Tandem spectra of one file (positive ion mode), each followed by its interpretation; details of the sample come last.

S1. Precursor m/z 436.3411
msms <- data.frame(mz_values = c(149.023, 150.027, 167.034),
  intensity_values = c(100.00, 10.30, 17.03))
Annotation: Likely formula C26H42O4 ([M+NH4]+, ion C26H46NO4+). Likely class: Benzene and substituted derivatives. Confidence 0.84. tR 364 s.
Possible structures for C26H42O4 [M+NH4]+ (probability): Dinonyl phthalate, CCCCCCCCCOC(=O)c1ccccc1C(=O)OCCCCCCCCC (0.10); dinonan-2-yl benzene-1,3-dicarboxylate, CCCCCCCC(C)OC(=O)c1cccc(C(=O)OC(C)CCCCCCC)c1 (0.03); Di(2,6-dimethyl-4-heptyl) phthalate, CC(C)CC(CC(C)C)OC(=O)c1ccccc1C(=O)OC(CC(C)C)CC(C)C (0.03); none of these (0.84)
Assigned peaks: m/z 167.034 C8H7O4+; m/z 149.023 C8H5O3+

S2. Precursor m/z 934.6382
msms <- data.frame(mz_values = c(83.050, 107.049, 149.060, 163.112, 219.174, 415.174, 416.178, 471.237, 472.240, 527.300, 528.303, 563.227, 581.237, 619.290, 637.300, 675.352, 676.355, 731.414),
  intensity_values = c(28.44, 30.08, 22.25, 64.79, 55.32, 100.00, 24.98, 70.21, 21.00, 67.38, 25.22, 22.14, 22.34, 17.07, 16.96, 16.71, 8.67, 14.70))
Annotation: Ion formula probably C56H88NO10+. tR 364 s.

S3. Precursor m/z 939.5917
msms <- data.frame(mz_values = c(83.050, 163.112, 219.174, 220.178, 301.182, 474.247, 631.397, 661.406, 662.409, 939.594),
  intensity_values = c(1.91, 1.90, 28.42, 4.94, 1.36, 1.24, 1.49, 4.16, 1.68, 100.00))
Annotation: Likely formula C56H84O10 ([M+Na]+, ion C56H84NaO10+). Confidence 0.77. tR 365 s.
Possible structures for C56H84O10 [M+Na]+ (probability): CC(C)(C)c1cc(CCC(=O)OCC(CO)(COC(=O)CCc2cc(C(C)(C)C)c(O)c(C(C)(C)C)c2)COC(=O)CCc2cc(C(C)(C)C)c(O)c(C(C)(C)C)c2)cc(C(C)(C)C)c1O (0.50); none of these (0.50)
Assigned peaks: m/z 939.594 precursor; m/z 631.397 C38H56NaO6+; m/z 219.174 C15H23O+; m/z 163.112 C11H15O+; m/z 83.050 C5H7O+

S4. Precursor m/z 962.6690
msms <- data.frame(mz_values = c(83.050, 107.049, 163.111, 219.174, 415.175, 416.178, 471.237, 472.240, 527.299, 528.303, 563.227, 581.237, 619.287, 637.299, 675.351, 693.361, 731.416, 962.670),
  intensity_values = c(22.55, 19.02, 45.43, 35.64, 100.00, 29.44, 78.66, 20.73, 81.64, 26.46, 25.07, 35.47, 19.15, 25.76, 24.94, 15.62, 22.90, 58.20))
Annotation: Small ions: 107.049 C7H7O+, 83.050 C5H7O+. tR 365 s.

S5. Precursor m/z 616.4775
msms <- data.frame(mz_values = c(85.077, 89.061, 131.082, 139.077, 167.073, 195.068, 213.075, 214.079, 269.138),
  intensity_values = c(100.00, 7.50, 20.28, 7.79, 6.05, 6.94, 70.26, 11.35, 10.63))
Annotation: Small ions: 131.082 C5H11N2O2+, 85.077 C4H9N2+. tR 369 s.

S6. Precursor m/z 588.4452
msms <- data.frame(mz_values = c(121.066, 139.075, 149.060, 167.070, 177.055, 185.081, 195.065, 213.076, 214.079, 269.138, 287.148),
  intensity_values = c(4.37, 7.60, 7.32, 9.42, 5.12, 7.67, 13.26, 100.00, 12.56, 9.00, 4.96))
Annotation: Likely formula C32H58O8 ([M+NH4]+, ion C32H62NO8+). Likely class: Carboxylic acids and derivatives. Confidence 0.88. tR 370 s.
Possible structures for C32H58O8 [M+NH4]+ (probability): tris(2-ethylhexyl) 2-acetyloxypropane-1,2,3-tricarboxylate, CCCCC(CC)COC(=O)CC(CC(=O)OCC(CC)CCCC)(OC(C)=O)C(=O)OCC(CC)CCCC (0.27); none of these (0.73)
Assigned peaks: m/z 287.148 C14H23O6+; m/z 213.076 C10H13O5+; m/z 195.065 C10H11O4+; m/z 185.081 C9H13O4+; m/z 177.055 C10H9O3+; m/z 167.070 C9H11O3+; m/z 149.060 C9H9O2+; m/z 139.075 C8H11O2+

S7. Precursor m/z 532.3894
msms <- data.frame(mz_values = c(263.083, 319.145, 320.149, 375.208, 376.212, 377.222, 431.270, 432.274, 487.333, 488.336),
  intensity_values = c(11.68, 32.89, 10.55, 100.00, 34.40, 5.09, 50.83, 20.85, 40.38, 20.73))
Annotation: Ion formula C32H55NO3P+; adduct and structure open. tR 371 s.

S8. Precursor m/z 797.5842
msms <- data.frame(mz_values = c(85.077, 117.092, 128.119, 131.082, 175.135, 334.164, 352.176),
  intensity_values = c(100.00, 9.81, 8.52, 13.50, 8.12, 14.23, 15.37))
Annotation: Small ions: 131.082 C5H11N2O2+, 85.077 C4H9N2+. tR 372 s.

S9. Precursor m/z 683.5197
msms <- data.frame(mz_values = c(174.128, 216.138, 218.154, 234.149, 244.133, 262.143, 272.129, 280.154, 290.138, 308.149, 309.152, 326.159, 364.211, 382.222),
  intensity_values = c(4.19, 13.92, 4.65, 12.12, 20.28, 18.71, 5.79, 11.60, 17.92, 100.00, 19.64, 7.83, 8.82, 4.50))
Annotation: Ion formula probably C38H71N2O8+. tR 372 s.

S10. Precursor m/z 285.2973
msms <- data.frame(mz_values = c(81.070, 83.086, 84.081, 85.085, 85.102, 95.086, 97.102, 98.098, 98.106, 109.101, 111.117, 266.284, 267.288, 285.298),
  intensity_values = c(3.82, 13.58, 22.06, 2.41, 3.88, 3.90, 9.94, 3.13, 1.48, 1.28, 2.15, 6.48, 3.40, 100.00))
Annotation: Precursor loses H2O to 267.288. Small ions: 85.102 C6H13+, 84.081 C5H10N+, 83.086 C6H11+, 81.070 C6H9+. tR 374 s.

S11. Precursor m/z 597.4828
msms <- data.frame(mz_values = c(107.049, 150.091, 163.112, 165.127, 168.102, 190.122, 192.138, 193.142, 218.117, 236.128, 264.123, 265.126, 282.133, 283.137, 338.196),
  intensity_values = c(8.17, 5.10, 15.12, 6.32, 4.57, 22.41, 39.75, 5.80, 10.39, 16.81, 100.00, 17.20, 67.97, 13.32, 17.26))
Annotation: Small ions: 165.127 C11H17O+, 163.112 C11H15O+, 150.091 C9H12NO+, 107.049 C7H7O+. tR 375 s.

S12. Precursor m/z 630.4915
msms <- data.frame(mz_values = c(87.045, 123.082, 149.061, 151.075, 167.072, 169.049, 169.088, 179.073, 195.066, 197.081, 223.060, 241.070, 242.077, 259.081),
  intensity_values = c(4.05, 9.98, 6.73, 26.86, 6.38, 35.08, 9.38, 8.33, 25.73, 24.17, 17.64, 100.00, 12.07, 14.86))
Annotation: Likely formula C35H64O8 ([M+NH4]+, ion C35H68NO8+). Confidence 0.79. tR 377 s.
Assigned peaks: m/z 259.081 C11H15O7+; m/z 241.070 C11H13O6+; m/z 223.060 C11H11O5+; m/z 197.081 C10H13O4+; m/z 195.066 C10H11O4+; m/z 169.049 C8H9O4+; m/z 151.075 C9H11O2+; m/z 87.045 C4H7O2+

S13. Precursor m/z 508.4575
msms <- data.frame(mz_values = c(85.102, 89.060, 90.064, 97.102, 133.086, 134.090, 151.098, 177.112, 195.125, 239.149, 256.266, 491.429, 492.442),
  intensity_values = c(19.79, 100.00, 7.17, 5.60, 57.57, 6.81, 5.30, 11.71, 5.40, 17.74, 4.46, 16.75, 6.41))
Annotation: Tentatively 2-[2-[2-[2-(2-octadecoxyethoxy)ethoxy]ethoxy]ethoxy]ethanol, CCCCCCCCCCCCCCCCCCOCCOCCOCCOCCOCCO or a related isomer (C28H58O6, [M+NH4]+). Likely class: Organooxygen compounds. Confidence 0.59. tR 380 s.
Possible structures for C28H58O6 [M+NH4]+ (probability): 2-[2-[2-[2-(2-octadecoxyethoxy)ethoxy]ethoxy]ethoxy]ethanol, CCCCCCCCCCCCCCCCCCOCCOCCOCCOCCOCCO (0.59); none of these (0.41)
Assigned peaks: m/z 239.149 C10H23O6+; m/z 85.102 C6H13+

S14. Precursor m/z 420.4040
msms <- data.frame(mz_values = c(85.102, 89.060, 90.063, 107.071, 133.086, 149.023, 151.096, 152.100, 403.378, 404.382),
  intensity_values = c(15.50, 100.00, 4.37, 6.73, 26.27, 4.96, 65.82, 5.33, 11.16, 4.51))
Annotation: Tentatively 2-[2-(2-octadecoxyethoxy)ethoxy]ethanol, CCCCCCCCCCCCCCCCCCOCCOCCOCCO or a related isomer (C24H50O4, [M+NH4]+). Likely class: Organooxygen compounds. Confidence 0.66. tR 381 s.
Possible structures for C24H50O4 [M+NH4]+ (probability): 2-[2-(2-octadecoxyethoxy)ethoxy]ethanol, CCCCCCCCCCCCCCCCCCOCCOCCOCCO (0.66); CC(C)CCCCCCCCCCCCCCCOCCOCCOCCO (in silico) (0.03); none of these (0.31)
Assigned peaks: m/z 403.378 C24H51O4+; m/z 151.096 C6H15O4+; m/z 107.071 C4H11O3+; m/z 85.102 C6H13+

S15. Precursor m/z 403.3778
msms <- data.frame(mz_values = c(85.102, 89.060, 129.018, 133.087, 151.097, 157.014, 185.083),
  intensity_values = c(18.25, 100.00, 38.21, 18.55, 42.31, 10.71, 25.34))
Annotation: Tentatively 2-[2-(2-octadecoxyethoxy)ethoxy]ethanol, CCCCCCCCCCCCCCCCCCOCCOCCOCCO or a related isomer (C24H50O4, [M+H]+). Likely class: Organooxygen compounds. Confidence 0.56. tR 382 s.
Possible structures for C24H50O4 [M+H]+ (probability): 2-[2-(2-octadecoxyethoxy)ethoxy]ethanol, CCCCCCCCCCCCCCCCCCOCCOCCOCCO (0.56); CC(C)CCCCCCCCCCCCCCCOCCOCCOCCO (in silico) (0.04); none of these (0.40)
Assigned peaks: m/z 151.097 C6H15O4+; m/z 85.102 C6H13+

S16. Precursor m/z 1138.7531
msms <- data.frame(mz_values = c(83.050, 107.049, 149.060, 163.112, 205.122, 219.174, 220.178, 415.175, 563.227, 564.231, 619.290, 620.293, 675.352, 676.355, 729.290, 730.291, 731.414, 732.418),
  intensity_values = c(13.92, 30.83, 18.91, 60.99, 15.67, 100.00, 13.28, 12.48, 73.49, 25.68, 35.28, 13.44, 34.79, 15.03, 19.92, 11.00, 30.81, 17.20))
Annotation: Ion formula probably C69H104NO12+. tR 383 s.

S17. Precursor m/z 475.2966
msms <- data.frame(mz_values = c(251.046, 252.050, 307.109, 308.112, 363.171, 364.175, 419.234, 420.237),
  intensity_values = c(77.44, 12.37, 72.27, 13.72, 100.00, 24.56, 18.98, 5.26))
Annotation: Likely formula C28H43O4P ([M+H]+, ion C28H44O4P+). tR 387 s.

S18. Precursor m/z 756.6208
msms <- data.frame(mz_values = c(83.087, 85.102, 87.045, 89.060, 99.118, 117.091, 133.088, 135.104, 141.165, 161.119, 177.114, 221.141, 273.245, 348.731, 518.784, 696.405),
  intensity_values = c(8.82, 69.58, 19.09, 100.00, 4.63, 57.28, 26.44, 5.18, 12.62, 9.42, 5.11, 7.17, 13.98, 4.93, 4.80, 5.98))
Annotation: Likely formula C40H82O11 ([M+NH4]+, ion C40H86NO11+). Confidence 0.72. tR 388 s.
Possible structures for C40H82O11 [M+NH4]+ (probability): CCCCCCCCCCOCCOCCOCCOCCOCCOCCOCCOCCOCCOCCOCCCCCCCCCC (0.30); CCCCCCCCCCCCCCCCCCCCOCCOCCOCCOCCOCCOCCOCCOCCOCCOCCO (in silico) (0.07); CCCCCCCCCCCCOCCOCCOCCOCCOCCOCCOCCOCCOCCOCCOCCCCCCCC (0.03); none of these (0.60)
Assigned peaks: m/z 273.245 C19H31N+•; m/z 141.165 C10H21+; m/z 117.091 C6H13O2+; m/z 85.102 C6H13+

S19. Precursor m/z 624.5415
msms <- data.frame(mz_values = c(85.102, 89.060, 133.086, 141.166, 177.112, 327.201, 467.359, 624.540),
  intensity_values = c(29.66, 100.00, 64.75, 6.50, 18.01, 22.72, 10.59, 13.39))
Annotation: Ion formula probably C34H74NO8+. Likely class: Organooxygen compounds. Confidence 0.68. tR 389 s.
Possible structures for C34H70O8 [M+NH4]+ (probability): CCCCCCCCCCOCCOCCOCCOCCOCCOCCOCCOCCCCCCCCCC (0.30); CC(C)CCCC(C)CCCC(C)CCCC(C)CCOCCOCCOCCOCCOCCOCCOCCO (0.06); CCCCCCCCCCCCCCCCCCCCOCCOCCOCCOCCOCCOCCOCCO (in silico) (0.06); none of these (0.58)
Assigned peaks: m/z 624.540 precursor; m/z 467.359 C24H51O8+; m/z 327.201 C14H31O8+; m/z 85.102 C6H13+

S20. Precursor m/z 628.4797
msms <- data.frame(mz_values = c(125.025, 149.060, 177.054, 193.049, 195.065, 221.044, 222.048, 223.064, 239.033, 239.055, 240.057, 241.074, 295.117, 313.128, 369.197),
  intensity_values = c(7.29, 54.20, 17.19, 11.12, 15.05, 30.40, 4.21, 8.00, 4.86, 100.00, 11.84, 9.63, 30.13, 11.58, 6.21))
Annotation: Ion formula probably C35H66NO8+. Confidence 0.64. tR 390 s.
Assigned peaks: m/z 313.128 C15H21O7+; m/z 295.117 C15H19O6+; m/z 239.055 C11H11O6+; m/z 221.044 C11H9O5+; m/z 195.065 C10H11O4+; m/z 193.049 C10H9O4+; m/z 177.054 C10H9O3+; m/z 149.060 C9H9O2+

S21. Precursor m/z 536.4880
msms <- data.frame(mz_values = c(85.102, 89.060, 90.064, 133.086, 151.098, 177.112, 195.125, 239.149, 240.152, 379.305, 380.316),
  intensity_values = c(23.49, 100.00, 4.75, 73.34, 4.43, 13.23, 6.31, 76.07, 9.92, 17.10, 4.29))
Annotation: Likely formula C30H62O6 ([M+NH4]+, ion C30H66NO6+). Confidence 0.79. tR 394 s.
Possible structures for C30H62O6 [M+NH4]+ (probability): CCCCCCCCCCOCCOCCOCCOCCOCCOCCCCCCCCCC (0.25); CCCCCCCCCCCCCCCCCCCCOCCOCCOCCOCCOCCO (in silico) (0.10); none of these (0.65)
Assigned peaks: m/z 239.149 C10H23O6+; m/z 85.102 C6H13+

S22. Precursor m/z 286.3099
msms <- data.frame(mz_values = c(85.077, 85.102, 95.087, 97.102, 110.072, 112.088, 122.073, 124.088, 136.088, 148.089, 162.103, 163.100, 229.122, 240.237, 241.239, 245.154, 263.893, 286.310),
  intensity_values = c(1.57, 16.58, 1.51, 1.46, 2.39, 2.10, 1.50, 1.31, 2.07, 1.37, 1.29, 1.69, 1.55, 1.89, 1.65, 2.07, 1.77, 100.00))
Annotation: Ion formula probably C18H40NO+. Confidence 0.88. tR 398 s.
Assigned peaks: m/z 286.310 precursor; m/z 97.102 C7H13+; m/z 95.087 C7H11+; m/z 85.102 C6H13+

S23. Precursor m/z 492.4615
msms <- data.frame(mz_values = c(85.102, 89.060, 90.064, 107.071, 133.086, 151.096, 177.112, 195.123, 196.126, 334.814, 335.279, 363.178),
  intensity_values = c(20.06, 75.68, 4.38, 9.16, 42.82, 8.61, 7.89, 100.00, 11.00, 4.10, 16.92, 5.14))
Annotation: Ion formula probably C28H62NO5+. Likely class: Organooxygen compounds. Confidence 0.68. tR 399 s.
Possible structures for C28H58O5 [M+NH4]+ (probability): 1-[2-[2-[2-(2-decoxyethoxy)ethoxy]ethoxy]ethoxy]decane, CCCCCCCCCCOCCOCCOCCOCCOCCCCCCCCCC (0.27); none of these (0.73)
Assigned peaks: m/z 335.279 C18H39O5+; m/z 195.123 C8H19O5+; m/z 151.096 C6H15O4+; m/z 107.071 C4H11O3+; m/z 85.102 C6H13+

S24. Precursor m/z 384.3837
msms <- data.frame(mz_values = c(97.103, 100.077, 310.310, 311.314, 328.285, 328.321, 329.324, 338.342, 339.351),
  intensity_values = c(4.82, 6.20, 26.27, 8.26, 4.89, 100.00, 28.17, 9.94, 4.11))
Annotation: Formula candidates: C24H50NO2+ 0.41. tR 401 s.

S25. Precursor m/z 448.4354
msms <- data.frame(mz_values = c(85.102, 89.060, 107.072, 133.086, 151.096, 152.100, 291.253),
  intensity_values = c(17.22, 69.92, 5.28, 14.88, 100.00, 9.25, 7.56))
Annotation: Likely formula C26H54O4 ([M+NH4]+, ion C26H58NO4+). Likely class: Organooxygen compounds. Confidence 0.90. tR 405 s.
Possible structures for C26H54O4 [M+NH4]+ (probability): 2-[2-(2-icosoxyethoxy)ethoxy]ethanol, CCCCCCCCCCCCCCCCCCCCOCCOCCOCCO (0.30); 1-[2-[2-(2-decoxyethoxy)ethoxy]ethoxy]decane, CCCCCCCCCCOCCOCCOCCOCCCCCCCCCC (0.30); CC(C)CCCC(C)CCCC(C)CCCC(C)CCOCCOCCOCCO (0.05); CC(C)CCCC(C)CCOCCOCCOCCOCCC(C)CCCC(C)C (0.04); none of these (0.31)
Assigned peaks: m/z 291.253 C16H35O4+; m/z 151.096 C6H15O4+; m/z 85.102 C6H13+

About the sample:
Acquired on: Q Exactive
Study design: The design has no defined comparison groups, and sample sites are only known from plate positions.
Sample metadata: run type: blank; method: Q Exactive, data-dependent MS/MS
Study: Wide MS Course Human Habitat Group 1
Accession: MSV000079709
